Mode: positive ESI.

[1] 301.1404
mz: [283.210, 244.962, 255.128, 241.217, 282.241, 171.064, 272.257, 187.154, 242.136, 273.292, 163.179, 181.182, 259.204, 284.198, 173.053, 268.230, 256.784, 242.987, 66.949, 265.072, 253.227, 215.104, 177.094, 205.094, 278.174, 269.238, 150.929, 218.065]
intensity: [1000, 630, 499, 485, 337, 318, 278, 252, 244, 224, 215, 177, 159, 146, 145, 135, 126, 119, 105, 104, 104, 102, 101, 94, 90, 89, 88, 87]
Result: Best ion formula, uncertain: C16H22NaO4+. RT 14.5 min.

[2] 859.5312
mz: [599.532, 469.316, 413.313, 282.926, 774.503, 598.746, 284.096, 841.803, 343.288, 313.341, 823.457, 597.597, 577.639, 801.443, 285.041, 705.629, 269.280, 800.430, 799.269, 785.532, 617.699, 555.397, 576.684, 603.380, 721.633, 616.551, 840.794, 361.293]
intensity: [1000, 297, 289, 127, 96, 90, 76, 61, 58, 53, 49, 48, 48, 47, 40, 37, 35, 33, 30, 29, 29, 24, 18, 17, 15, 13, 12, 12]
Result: Likely formula C45H79O13P ([M+H]+, ion C45H80O13P+). Likely class: Glycerophospholipids. This scan alone may not settle the call. Confidence 0.75. RT 15.0 min.
Peak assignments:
597.597 C42H77O+
469.316 C26H45O7+

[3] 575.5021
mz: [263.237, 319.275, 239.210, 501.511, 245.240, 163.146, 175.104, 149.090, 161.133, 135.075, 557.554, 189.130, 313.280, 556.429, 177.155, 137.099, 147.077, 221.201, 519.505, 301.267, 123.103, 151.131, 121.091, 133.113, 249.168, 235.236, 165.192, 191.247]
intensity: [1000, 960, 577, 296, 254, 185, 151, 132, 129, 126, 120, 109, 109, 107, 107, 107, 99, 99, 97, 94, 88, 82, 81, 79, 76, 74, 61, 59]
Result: Best ion formula, uncertain: C37H67O4+. Some main peaks are unassigned, so the spectrum may be mixed. RT 15.1 min.

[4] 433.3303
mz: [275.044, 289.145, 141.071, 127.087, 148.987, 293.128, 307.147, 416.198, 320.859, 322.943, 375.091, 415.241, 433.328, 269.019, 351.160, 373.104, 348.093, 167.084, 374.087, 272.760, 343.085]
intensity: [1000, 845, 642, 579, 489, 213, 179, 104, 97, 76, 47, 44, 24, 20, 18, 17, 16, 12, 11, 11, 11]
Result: Best ion formula, uncertain: C27H45O4+. This scan alone may not settle the call. Some main peaks are unassigned, so the spectrum may be mixed. RT 15.2 min.

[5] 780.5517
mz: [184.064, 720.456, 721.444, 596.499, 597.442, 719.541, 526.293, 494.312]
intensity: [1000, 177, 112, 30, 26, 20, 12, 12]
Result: Best ion formula, uncertain: C44H79NO8P+. Likely class: Glycerophospholipids. Confidence 0.81. RT 16.9 min.

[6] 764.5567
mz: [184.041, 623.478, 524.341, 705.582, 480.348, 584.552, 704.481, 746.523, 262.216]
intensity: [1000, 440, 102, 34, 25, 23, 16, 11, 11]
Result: Best ion formula, uncertain: C44H79NO7P+. RT 18.2 min.

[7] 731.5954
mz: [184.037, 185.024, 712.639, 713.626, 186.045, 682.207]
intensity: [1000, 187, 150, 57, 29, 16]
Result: A weak lead: SM 36:2;O2, C41H81N2O6P, [M+H]+. The selected precursor is its M+2 isotope peak. Confidence 0.60. RT 18.3 min.

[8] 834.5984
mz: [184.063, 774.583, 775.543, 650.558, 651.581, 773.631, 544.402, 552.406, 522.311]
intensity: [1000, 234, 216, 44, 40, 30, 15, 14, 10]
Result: Best ion formula, uncertain: C48H85NO8P+. This scan alone may not settle the call. RT 19.2 min.

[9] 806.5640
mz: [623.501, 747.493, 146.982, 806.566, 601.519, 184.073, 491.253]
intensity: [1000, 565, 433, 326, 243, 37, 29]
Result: Probably PC 36:3, C44H82NO8P, as [M+Na]+. Confidence 0.84. RT 19.3 min.
Peak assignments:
806.566 precursor
747.493 C41H73NaO8P+ (loss of C3H9N)
601.519 C39H69O4+
146.982 C2H5NaO4P+

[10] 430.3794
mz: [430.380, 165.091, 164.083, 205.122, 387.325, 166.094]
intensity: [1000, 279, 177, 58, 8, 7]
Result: Low-mass fragments fit 165.091 C10H13O2+. Ranked ion formulas (unconfirmed): C25H53NO2P+ (94% of fragment height). RT 19.6 min.

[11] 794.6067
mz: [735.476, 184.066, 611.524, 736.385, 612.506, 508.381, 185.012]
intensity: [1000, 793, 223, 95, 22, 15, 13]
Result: Best ion formula, uncertain: C46H85NO7P+. This scan alone may not settle the call. RT 19.7 min.

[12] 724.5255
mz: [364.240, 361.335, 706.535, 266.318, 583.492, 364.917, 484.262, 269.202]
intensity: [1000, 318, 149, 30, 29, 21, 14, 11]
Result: Best ion formula, uncertain: C41H75NO7P+. Likely class: Glycerophospholipids. This scan alone may not settle the call. Confidence 0.83. RT 19.9 min.
Peak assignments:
361.335 C24H43NO+•

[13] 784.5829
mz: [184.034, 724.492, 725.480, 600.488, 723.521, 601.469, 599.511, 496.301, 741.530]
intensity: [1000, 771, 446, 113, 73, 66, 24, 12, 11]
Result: Best ion formula, uncertain: C44H83NO8P+. This scan alone may not settle the call. Some main peaks are unassigned, so the spectrum may be mixed. RT 20.0 min.

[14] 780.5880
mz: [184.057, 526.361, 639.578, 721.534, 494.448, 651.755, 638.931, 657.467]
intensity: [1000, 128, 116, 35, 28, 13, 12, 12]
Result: Best ion formula, uncertain: C45H83NO7P+. RT 20.0 min.

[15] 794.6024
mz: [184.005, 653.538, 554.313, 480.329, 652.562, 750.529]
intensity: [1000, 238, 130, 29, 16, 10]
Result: Best ion formula, uncertain: C46H85NO7P+. This scan alone may not settle the call. RT 20.8 min.

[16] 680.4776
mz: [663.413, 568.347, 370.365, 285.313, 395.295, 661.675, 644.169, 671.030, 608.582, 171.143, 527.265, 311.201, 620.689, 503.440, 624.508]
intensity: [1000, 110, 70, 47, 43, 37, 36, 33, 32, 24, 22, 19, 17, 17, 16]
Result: Best ion formula, uncertain: C42H67NO4P+. Another ion of the same compound would help confirm this. Some main peaks are unassigned, so the spectrum may be mixed. RT 21.0 min.

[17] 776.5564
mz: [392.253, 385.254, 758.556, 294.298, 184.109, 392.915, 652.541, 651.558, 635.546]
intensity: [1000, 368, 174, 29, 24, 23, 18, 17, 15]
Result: Best ion formula, uncertain: C45H79NO7P+. This scan alone may not settle the call. RT 21.2 min.

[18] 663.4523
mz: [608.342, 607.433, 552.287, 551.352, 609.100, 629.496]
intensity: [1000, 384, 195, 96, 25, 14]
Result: Composition C42H64O4P+; not identified further. This scan alone may not settle the call. Some main peaks are unassigned, so the spectrum may be mixed. RT 21.4 min.

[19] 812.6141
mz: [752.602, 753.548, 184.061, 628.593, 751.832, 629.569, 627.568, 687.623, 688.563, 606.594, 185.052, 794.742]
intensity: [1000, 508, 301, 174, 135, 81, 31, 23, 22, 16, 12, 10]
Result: Best ion formula, uncertain: C46H87NO8P+. This scan alone may not settle the call. RT 21.7 min.

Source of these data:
Organism or sample type: Homo sapiens
Method: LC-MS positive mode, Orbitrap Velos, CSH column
Material: plasma
Extract: modified Folch chloroform/methanol
Study: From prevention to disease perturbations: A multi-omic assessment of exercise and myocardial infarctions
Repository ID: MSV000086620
